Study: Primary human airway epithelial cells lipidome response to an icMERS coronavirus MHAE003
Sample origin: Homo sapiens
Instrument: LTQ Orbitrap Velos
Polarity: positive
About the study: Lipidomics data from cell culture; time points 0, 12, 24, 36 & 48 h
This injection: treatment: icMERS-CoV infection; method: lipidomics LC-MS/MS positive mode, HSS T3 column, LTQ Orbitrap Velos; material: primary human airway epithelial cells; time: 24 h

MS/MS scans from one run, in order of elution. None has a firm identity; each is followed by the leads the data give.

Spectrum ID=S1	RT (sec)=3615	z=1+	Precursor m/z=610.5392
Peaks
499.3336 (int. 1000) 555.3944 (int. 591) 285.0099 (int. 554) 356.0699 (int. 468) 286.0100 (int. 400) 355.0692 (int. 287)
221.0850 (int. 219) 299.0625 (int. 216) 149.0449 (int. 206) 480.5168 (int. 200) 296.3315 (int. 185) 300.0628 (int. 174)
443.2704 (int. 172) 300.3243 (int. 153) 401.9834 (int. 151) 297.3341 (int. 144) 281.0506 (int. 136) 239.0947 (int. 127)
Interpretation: Formula: undetermined. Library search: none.

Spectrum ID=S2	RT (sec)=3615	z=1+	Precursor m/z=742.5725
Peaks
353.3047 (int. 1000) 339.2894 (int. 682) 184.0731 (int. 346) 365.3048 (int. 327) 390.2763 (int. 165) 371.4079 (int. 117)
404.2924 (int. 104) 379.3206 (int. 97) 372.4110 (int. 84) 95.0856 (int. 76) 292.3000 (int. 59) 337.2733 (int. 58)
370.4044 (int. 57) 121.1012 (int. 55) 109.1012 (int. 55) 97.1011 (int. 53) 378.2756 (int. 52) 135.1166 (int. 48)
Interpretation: Ion formula probably C42H81NO7P+.

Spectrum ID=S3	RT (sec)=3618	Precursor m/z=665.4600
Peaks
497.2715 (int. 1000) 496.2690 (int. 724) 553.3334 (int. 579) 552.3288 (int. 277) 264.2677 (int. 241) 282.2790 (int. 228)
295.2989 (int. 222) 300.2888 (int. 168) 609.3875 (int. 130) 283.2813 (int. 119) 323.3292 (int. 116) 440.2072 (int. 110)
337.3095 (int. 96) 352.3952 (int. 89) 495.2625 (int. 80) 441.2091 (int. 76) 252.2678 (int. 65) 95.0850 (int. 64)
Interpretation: Ion formula probably C42H64O4P+. What was isolated is the M+2 isotope of that ion.

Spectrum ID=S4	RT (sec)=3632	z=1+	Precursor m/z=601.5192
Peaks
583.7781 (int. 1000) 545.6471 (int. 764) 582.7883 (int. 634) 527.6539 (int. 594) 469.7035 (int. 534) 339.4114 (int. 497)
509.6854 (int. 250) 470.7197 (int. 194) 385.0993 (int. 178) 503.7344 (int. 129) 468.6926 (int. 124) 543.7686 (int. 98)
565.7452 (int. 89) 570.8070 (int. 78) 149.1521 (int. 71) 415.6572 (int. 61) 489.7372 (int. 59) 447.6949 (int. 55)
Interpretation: Ion formula probably C39H69O4+. This scan alone may not settle the call. Much of the strong signal is not assigned to this ion.

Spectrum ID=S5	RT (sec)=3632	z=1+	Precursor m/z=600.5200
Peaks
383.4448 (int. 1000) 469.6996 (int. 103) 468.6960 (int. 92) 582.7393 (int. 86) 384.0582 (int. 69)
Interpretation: The ion is C35H70NO6+. This scan alone may not settle the call.

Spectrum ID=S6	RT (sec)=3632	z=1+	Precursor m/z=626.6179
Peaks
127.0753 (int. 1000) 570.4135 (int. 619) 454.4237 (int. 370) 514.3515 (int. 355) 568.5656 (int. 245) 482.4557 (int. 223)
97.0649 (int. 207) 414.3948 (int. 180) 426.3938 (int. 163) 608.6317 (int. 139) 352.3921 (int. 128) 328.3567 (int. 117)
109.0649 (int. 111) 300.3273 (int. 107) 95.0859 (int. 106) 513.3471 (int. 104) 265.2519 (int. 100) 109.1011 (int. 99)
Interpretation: By mass alone: 109.1011 C8H13+, 95.0859 C7H11+. Formula: undetermined. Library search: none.

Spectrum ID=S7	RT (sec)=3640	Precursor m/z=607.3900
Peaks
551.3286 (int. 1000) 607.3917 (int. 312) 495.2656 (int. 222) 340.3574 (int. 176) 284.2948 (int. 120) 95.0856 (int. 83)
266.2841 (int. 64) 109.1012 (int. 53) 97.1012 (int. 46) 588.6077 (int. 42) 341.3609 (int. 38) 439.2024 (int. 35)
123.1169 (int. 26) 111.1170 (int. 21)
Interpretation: Neutral losses: C4H8 to 551.3286. Likely formula C38H55O4P ([M+H]+, ion C38H56O4P+). This scan alone may not settle the call.
Possible structures for C38H55O4P [M+H]+ (probability): CC(C)(C)c1ccc(OP(=O)(Oc2ccc(C(C)(C)C)cc2C(C)(C)C)Oc2ccc(C(C)(C)C)cc2C(C)(C)C)cc1 (in silico) (11%); (2-tert-butylphenyl) bis(2,4-ditert-butylphenyl) phosphate, CC(C)(C)c1ccc(OP(=O)(Oc2ccccc2C(C)(C)C)Oc2ccc(C(C)(C)C)cc2C(C)(C)C)c(C(C)(C)C)c1 (3%); not listed (86%)

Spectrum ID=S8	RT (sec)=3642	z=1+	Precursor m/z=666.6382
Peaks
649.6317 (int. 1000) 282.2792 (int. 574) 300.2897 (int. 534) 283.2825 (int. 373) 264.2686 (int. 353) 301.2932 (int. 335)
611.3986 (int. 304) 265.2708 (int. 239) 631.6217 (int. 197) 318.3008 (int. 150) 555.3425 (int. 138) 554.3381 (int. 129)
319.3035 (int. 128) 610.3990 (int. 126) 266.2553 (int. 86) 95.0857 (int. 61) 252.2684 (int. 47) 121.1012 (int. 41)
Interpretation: The ion is C42H84NO4+.

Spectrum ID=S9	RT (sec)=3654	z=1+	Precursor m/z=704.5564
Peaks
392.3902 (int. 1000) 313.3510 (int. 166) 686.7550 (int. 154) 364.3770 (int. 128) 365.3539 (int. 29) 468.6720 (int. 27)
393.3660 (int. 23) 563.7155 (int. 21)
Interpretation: Lipid PE O-34:1 (C39H78NO7P, [M+H]+); chains and positions are not fixed. This scan alone may not settle the call.

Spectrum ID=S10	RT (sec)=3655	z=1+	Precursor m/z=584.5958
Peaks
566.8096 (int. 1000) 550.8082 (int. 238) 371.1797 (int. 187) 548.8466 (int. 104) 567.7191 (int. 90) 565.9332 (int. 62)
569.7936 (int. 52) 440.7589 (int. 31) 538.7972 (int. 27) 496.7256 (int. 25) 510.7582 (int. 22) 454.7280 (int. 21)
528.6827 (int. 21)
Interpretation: Ion formula probably C37H78NO3+. This scan alone may not settle the call.

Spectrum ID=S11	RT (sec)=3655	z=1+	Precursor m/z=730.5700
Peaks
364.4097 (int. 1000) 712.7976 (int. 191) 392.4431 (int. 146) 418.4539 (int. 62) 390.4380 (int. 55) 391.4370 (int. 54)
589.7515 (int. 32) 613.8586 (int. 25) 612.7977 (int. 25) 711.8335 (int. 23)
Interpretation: The ion is C41H81NO7P+. This scan alone may not settle the call.

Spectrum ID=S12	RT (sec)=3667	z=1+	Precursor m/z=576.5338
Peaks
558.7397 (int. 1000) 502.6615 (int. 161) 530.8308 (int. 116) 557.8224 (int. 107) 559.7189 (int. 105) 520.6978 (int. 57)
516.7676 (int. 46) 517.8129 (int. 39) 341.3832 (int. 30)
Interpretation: The ion is C37H70NO3+. This scan alone may not settle the call.

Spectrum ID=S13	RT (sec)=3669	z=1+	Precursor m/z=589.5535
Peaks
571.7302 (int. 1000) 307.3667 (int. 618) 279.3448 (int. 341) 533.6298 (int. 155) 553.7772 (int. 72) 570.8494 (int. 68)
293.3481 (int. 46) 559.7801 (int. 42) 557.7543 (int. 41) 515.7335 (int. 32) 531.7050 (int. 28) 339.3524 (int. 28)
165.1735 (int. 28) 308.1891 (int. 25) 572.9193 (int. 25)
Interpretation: The ion is C39H73O3+. This scan alone may not settle the call. Much of the strong signal is not assigned to this ion.

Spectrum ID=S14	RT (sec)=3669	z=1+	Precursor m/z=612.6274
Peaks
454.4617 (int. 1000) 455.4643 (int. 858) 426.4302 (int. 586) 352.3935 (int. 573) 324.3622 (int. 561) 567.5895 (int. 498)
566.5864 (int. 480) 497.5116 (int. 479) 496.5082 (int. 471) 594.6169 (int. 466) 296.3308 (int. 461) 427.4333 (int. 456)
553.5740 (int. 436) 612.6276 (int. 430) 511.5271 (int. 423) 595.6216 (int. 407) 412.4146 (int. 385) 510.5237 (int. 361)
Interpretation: Neutral losses: H2O to 594.6169, C2H6O to 566.5864. Formula: undetermined. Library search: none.

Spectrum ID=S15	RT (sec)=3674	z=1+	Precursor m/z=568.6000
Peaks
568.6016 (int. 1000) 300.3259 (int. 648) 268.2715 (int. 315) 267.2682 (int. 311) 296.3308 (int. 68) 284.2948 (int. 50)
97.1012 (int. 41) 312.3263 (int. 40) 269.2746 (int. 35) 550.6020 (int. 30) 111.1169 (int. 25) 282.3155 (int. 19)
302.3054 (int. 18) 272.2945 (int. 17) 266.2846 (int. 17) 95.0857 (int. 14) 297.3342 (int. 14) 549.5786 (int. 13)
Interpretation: Ion formula probably C37H78NO2+. This scan alone may not settle the call.
